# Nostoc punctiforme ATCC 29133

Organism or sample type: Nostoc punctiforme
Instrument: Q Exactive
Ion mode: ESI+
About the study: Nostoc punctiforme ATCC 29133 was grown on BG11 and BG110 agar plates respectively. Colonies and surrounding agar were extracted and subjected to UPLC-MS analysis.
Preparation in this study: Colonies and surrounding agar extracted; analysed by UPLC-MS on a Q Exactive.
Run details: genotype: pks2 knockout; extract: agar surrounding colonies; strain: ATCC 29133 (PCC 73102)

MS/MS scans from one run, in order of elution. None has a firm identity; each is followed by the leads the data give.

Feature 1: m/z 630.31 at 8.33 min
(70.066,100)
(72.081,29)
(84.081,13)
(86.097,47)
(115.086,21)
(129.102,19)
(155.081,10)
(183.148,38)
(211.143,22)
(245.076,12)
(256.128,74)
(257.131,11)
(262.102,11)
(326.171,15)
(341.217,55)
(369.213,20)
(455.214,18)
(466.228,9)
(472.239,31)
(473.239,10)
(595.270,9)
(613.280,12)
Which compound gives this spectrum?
Fragments with one fitting formula: 115.086 C5H11N2O+, 86.097 C5H12N+, 84.081 C5H10N+, 72.081 C4H10N+, 70.066 C4H8N+. Possible markers: 86.097 (leucine or isoleucine immonium), 70.066 (proline immonium).

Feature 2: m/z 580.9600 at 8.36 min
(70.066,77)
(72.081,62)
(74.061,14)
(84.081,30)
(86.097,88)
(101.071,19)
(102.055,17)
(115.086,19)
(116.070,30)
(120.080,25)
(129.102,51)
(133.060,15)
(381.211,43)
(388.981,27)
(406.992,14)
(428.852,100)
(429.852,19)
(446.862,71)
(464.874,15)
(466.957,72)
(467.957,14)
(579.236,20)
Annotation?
Likely inorganic or metal-containing ion. A better scan would help confirm this.

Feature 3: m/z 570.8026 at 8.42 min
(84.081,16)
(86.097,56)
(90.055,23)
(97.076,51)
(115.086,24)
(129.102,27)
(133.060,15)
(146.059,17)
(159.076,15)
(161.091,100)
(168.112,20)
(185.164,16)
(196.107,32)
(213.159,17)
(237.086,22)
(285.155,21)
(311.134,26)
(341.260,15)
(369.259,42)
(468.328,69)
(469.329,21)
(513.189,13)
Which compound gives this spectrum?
Fragments with one fitting formula: 115.086 C5H11N2O+, 97.076 C5H9N2+, 90.055 C3H8NO2+, 86.097 C5H12N+, 84.081 C5H10N+. Possible markers: 86.097 (leucine or isoleucine immonium), 84.081 (lysine or pipecolate immonium).

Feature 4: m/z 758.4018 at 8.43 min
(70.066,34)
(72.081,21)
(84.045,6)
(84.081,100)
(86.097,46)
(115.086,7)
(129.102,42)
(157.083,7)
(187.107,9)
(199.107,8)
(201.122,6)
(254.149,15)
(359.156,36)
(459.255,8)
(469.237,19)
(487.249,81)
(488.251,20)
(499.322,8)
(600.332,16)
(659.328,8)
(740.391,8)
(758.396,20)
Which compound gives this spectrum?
Fragments with one fitting formula: 115.086 C5H11N2O+, 86.097 C5H12N+, 84.081 C5H10N+, 84.045 C4H6NO+, 72.081 C4H10N+, 70.066 C4H8N+. Possible markers: 86.097 (leucine or isoleucine immonium), 84.081 (lysine or pipecolate immonium), 70.066 (proline immonium).

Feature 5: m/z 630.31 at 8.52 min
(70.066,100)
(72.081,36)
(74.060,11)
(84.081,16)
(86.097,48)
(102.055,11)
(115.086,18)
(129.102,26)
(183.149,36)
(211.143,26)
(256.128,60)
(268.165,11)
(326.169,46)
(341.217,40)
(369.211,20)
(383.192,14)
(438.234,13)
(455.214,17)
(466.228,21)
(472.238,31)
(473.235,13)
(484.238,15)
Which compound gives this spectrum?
Fragments with one fitting formula: 115.086 C5H11N2O+, 102.055 C4H8NO2+, 86.097 C5H12N+, 84.081 C5H10N+, 74.060 C3H8NO+, 72.081 C4H10N+, 70.066 C4H8N+. Possible markers: 86.097 (leucine or isoleucine immonium), 84.081 (lysine or pipecolate immonium), 70.066 (proline immonium).

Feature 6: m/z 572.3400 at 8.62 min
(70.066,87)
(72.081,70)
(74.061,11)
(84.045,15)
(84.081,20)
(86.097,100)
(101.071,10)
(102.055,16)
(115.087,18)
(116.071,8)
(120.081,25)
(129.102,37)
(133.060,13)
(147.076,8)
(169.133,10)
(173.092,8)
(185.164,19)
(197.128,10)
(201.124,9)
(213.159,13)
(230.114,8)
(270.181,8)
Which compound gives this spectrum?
Fragments with one fitting formula: 173.092 C7H13N2O3+, 147.076 C5H11N2O3+, 120.081 C8H10N+, 116.071 C5H10NO2+, 115.087 C5H11N2O+, 102.055 C4H8NO2+, 101.071 C4H9N2O+, 86.097 C5H12N+, 84.081 C5H10N+, 84.045 C4H6NO+, 74.061 C3H8NO+, 72.081 C4H10N+, 70.066 C4H8N+. Possible markers: 120.081 (phenylalanine immonium), 86.097 (leucine or isoleucine immonium), 84.081 (lysine or pipecolate immonium).

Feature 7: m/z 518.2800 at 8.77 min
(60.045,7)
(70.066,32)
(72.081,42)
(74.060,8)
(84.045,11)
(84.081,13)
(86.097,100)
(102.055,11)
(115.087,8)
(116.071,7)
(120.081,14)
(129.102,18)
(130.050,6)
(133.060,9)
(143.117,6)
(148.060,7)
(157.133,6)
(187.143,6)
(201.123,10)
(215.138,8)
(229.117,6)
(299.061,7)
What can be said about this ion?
Fragments with one fitting formula: 130.050 C5H8NO3+, 120.081 C8H10N+, 116.071 C5H10NO2+, 115.087 C5H11N2O+, 102.055 C4H8NO2+, 86.097 C5H12N+, 84.081 C5H10N+, 84.045 C4H6NO+, 74.060 C3H8NO+, 72.081 C4H10N+, 70.066 C4H8N+, 60.045 C2H6NO+. Possible markers: 86.097 (leucine or isoleucine immonium), 70.066 (proline immonium).

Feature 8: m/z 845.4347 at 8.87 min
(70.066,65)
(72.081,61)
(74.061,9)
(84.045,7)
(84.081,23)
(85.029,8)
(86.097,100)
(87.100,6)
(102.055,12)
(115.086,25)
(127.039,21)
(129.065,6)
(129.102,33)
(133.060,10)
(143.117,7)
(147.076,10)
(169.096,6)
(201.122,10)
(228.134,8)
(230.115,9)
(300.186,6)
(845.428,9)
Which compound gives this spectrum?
Fragments with one fitting formula: 129.065 C5H9N2O2+, 115.086 C5H11N2O+, 102.055 C4H8NO2+, 86.097 C5H12N+, 85.029 C4H5O2+, 84.081 C5H10N+, 84.045 C4H6NO+, 74.061 C3H8NO+, 72.081 C4H10N+, 70.066 C4H8N+. Possible markers: 86.097 (leucine or isoleucine immonium), 84.081 (lysine or pipecolate immonium), 70.066 (proline immonium).
